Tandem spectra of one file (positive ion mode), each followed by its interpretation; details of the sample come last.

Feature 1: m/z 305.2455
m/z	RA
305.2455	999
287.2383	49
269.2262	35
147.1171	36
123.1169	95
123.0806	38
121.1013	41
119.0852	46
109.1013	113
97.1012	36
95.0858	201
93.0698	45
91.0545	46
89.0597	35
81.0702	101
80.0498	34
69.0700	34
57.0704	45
C18H34NaO2+; most likely C18H34O2 as [M+Na]+. No structure assigned. Another ion of the same compound would help confirm this. RT = 160 s.
Annotated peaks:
57.0704 C4H9+
69.0700 C5H9+
81.0702 C6H9+
91.0545 C7H7+
93.0698 C7H9+
95.0858 C7H11+
97.1012 C7H13+
109.1013 C8H13+
119.0852 C9H11+
121.1013 C9H13+
123.0806 C8H11O+
123.1169 C9H15+
147.1171 C11H15+
305.2455 precursor

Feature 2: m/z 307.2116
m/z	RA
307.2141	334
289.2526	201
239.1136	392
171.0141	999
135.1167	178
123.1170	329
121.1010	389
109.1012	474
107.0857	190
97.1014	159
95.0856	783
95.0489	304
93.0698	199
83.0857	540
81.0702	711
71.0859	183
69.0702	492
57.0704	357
No confident formula. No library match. RT = 161 s

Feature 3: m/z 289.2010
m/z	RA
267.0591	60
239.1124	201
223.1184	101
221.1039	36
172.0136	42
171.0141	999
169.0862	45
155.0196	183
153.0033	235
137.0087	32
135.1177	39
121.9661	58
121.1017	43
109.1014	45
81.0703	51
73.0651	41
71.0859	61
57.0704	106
No confident formula. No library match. RT = 162 s

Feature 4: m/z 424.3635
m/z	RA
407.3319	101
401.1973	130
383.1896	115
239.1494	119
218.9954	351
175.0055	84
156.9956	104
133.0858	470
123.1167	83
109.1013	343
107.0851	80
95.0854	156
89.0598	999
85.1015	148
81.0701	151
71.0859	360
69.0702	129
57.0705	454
Tentatively Laureth-5, CCCCCCCCCCCCOCCOCCOCCOCCOCCO or a related isomer (C22H46O6, [M+NH4]+). RT = 162 s.
Annotated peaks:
57.0705 C4H9+
69.0702 C5H9+
71.0859 C5H11+
81.0701 C6H9+
85.1015 C6H13+
95.0854 C7H11+
107.0851 C8H11+
109.1013 C8H13+
123.1167 C9H15+
239.1494 C10H23O6+
Structure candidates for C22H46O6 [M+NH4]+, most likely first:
Laureth-5, CCCCCCCCCCCCOCCOCCOCCOCCOCCO 51%
other 49%

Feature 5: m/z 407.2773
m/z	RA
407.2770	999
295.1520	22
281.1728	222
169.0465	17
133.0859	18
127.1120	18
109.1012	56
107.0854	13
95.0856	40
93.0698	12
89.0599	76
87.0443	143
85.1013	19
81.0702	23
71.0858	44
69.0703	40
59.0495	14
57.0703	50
C22H40NaO5+; most likely C22H40O5 as [M+Na]+. No structure assigned. Another ion of the same compound would help confirm this. RT = 163 s.
Annotated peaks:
57.0703 C4H9+
59.0495 C3H7O+
69.0703 C5H9+
71.0858 C5H11+
81.0702 C6H9+
85.1013 C6H13+
87.0443 C4H7O2+
93.0698 C7H9+
95.0856 C7H11+
107.0854 C8H11+
109.1012 C8H13+
127.1120 C8H15O+
169.0465 C6H10NaO4+
281.1728 C14H26NaO4+
295.1520 C14H24NaO5+
407.2770 precursor

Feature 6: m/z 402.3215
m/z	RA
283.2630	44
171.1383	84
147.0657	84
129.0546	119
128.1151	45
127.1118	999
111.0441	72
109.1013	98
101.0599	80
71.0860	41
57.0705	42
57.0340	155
C22H44NO5+; most likely C22H40O5 as [M+NH4]+. No structure assigned. RT = 163 s.
Annotated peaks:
57.0340 C3H5O+
57.0705 C4H9+
71.0860 C5H11+
101.0599 C5H9O2+
109.1013 C8H13+
111.0441 C6H7O2+
127.1118 C8H15O+
129.0546 C6H9O3+
147.0657 C6H11O4+
171.1383 C10H19O2+
283.2630 C18H35O2+

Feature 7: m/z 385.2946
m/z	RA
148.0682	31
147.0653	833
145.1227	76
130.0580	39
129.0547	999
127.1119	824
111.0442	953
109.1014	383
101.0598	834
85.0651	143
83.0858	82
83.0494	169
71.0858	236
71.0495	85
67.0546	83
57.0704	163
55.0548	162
Tentative composition C22H41O5+. RT = 164 s.
Annotated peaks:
55.0548 C4H7+
57.0704 C4H9+
67.0546 C5H7+
71.0495 C4H7O+
71.0858 C5H11+
83.0494 C5H7O+
83.0858 C6H11+
85.0651 C5H9O+
101.0598 C5H9O2+
109.1014 C8H13+
111.0442 C6H7O2+
127.1119 C8H15O+
129.0547 C6H9O3+
145.1227 C8H17O2+
147.0653 C6H11O4+

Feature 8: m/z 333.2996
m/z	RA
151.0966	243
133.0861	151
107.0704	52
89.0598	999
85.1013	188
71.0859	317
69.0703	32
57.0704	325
Tentatively 2-[2-(2-tridecoxyethoxy)ethoxy]ethanol, CCCCCCCCCCCCCOCCOCCOCCO or a related isomer (C19H40O4, [M+H]+). RT = 164 s.
Annotated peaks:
57.0704 C4H9+
71.0859 C5H11+
85.1013 C6H13+
107.0704 C4H11O3+
151.0966 C6H15O4+
Structure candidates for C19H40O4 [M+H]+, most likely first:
2-[2-(2-tridecoxyethoxy)ethoxy]ethanol, CCCCCCCCCCCCCOCCOCCOCCO 65%
2-[2-[2-(11-methyldodecoxy)ethoxy]ethoxy]ethanol, CC(C)CCCCCCCCCCOCCOCCOCCO 4%
other 31%

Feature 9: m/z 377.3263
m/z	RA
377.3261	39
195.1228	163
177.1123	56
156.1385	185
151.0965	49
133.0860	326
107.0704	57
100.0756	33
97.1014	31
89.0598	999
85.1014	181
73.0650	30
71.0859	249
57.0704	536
Tentatively 2-[2-[2-(2-tridecoxyethoxy)ethoxy]ethoxy]ethanol, CCCCCCCCCCCCCOCCOCCOCCOCCO or a related isomer (C21H44O5, [M+H]+). RT = 165 s.
Annotated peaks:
57.0704 C4H9+
71.0859 C5H11+
85.1014 C6H13+
107.0704 C4H11O3+
151.0965 C6H15O4+
195.1228 C8H19O5+
377.3261 precursor
Structure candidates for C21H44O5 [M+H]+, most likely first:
2-[2-[2-(2-tridecoxyethoxy)ethoxy]ethoxy]ethanol, CCCCCCCCCCCCCOCCOCCOCCOCCO 35%
other 65%

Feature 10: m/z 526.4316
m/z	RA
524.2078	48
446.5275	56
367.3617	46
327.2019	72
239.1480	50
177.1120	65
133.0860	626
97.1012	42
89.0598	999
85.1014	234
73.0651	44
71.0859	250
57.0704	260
Tentatively CCCCCCCCCCCCCOCCOCCOCCOCCOCCOCCOCCO or a related isomer (C27H56O8, [M+NH4]+). Class: Organooxygen compounds. RT = 165 s.
Annotated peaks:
57.0704 C4H9+
71.0859 C5H11+
73.0651 C4H9O+
85.1014 C6H13+
97.1012 C7H13+
239.1480 C10H23O6+
327.2019 C14H31O8+
Structure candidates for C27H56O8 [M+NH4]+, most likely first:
CCCCCCCCCCCCCOCCOCCOCCOCCOCCOCCOCCO 40%
CC(C)CCCCCCCCCCOCCOCCOCCOCCOCCOCCOCCO 4%
other 56%

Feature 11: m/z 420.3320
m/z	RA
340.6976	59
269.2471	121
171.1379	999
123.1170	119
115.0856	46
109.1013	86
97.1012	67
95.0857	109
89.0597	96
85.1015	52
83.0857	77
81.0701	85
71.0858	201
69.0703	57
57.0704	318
C22H46NO6+; most likely C22H42O6 as [M+NH4]+. No structure assigned. RT = 166 s.
Annotated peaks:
57.0704 C4H9+
69.0703 C5H9+
71.0858 C5H11+
81.0701 C6H9+
83.0857 C6H11+
85.1015 C6H13+
95.0857 C7H11+
97.1012 C7H13+
109.1013 C8H13+
123.1170 C9H15+
171.1379 C10H19O2+
269.2471 C17H33O2+
Structure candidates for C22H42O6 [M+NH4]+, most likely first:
Triethylene glycol bis(2-ethylhexanoate), CCCCC(CC)C(=O)OCCOCCOCCOC(=O)C(CC)CCCC 42%
other 58%

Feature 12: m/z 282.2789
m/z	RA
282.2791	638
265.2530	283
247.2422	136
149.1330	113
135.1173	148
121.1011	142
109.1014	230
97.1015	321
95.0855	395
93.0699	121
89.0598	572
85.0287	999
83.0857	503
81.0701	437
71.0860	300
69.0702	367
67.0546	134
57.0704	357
Composition C18H36NO+; not identified further. May be an in-source fragment. RT = 167 s.
Annotated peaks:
57.0704 C4H9+
67.0546 C5H7+
69.0702 C5H9+
71.0860 C5H11+
81.0701 C6H9+
83.0857 C6H11+
93.0699 C7H9+
95.0855 C7H11+
97.1015 C7H13+
109.1014 C8H13+
121.1011 C9H13+
135.1173 C10H15+
149.1330 C11H17+
247.2422 C18H31+
265.2530 C18H33O+
282.2791 precursor

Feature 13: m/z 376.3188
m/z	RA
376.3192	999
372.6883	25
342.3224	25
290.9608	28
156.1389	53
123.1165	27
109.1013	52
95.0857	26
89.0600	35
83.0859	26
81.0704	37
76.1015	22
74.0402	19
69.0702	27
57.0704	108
No confident formula. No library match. RT = 168 s

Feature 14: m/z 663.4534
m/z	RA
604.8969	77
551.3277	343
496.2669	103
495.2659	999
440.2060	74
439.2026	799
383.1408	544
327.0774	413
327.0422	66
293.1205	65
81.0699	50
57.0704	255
[M+H]+ of C42H63O4P, probably Tris(2,4-di-tert-butylphenyl)phosphate, CC(C)(C)c1ccc(OP(=O)(Oc2ccc(C(C)(C)C)cc2C(C)(C)C)Oc2ccc(C(C)(C)C)cc2C(C)(C)C)c(C(C)(C)C)c1. Class: Organic phosphoric acids and derivatives. RT = 168 s.
Annotated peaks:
57.0704 C4H9+ (piece *C(C)(C)C)
81.0699 C6H9+
327.0774 C18H16O4P+
383.1408 C22H24O4P+
439.2026 C26H32O4P+
495.2659 C30H40O4P+
551.3277 C34H48O4P+
Structure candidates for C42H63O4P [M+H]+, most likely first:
Tris(2,4-di-tert-butylphenyl)phosphate, CC(C)(C)c1ccc(OP(=O)(Oc2ccc(C(C)(C)C)cc2C(C)(C)C)Oc2ccc(C(C)(C)C)cc2C(C)(C)C)c(C(C)(C)C)c1 82%
other 18%

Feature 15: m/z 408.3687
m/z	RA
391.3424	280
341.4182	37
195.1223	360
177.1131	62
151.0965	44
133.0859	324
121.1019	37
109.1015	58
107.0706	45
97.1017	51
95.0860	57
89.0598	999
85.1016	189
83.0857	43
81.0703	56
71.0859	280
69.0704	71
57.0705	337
Tentatively 2-[2-[2-(2-tetradecoxyethoxy)ethoxy]ethoxy]ethanol, CCCCCCCCCCCCCCOCCOCCOCCOCCO or a related isomer (C22H46O5, [M+NH4]+). Class: Organooxygen compounds. RT = 169 s.
Annotated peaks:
57.0705 C4H9+
69.0704 C5H9+
71.0859 C5H11+
81.0703 C6H9+
83.0857 C6H11+
85.1016 C6H13+
95.0860 C7H11+
97.1017 C7H13+
107.0706 C4H11O3+
109.1015 C8H13+
151.0965 C6H15O4+
195.1223 C8H19O5+
391.3424 C22H47O5+
Structure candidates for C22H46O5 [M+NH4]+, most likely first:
2-[2-[2-(2-tetradecoxyethoxy)ethoxy]ethoxy]ethanol, CCCCCCCCCCCCCCOCCOCCOCCOCCO 69%
other 31%

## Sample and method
MS platform: Q Exactive
Method: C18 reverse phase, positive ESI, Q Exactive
Run type: blank
Title: ABX 3D Mouse Plates 17-21
